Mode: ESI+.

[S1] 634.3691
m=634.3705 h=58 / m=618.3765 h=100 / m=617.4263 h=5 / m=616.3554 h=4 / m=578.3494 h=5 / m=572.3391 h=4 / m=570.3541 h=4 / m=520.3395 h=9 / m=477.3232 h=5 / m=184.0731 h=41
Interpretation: Tentative formulas, best first: C38H52NO7+ 0.20; C36H53NNaO7+ 0.09. Retention 1.4 min.

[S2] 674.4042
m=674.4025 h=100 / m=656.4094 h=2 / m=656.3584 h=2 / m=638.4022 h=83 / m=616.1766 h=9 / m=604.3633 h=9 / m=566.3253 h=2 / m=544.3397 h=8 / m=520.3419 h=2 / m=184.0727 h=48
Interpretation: Tentative formulas, best first: C41H56NO7+ 0.28. Retention 1.3 min.

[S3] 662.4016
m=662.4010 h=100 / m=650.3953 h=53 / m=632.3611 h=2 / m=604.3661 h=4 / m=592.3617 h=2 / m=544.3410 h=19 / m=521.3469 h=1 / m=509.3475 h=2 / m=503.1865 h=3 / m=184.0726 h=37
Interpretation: Best ion formula, uncertain: C33H61NO10P+. Class: Glycerophospholipids. Retention 1.2 min.
Peak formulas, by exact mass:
- m/z 509.3475 C29H49O7+
- m/z 544.3410 C28H51NO7P+
- m/z 592.3617 C29H55NO9P+ loss of C4H6O
- m/z 662.4010 C33H61NO10P+ (precursor)

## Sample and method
Source: Rattus norvegicus
Preparation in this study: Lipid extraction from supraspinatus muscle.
Health: rotator cuff tear
Material: supraspinatus muscle
Time: 0 days after surgery
Setting: left shoulder
Project: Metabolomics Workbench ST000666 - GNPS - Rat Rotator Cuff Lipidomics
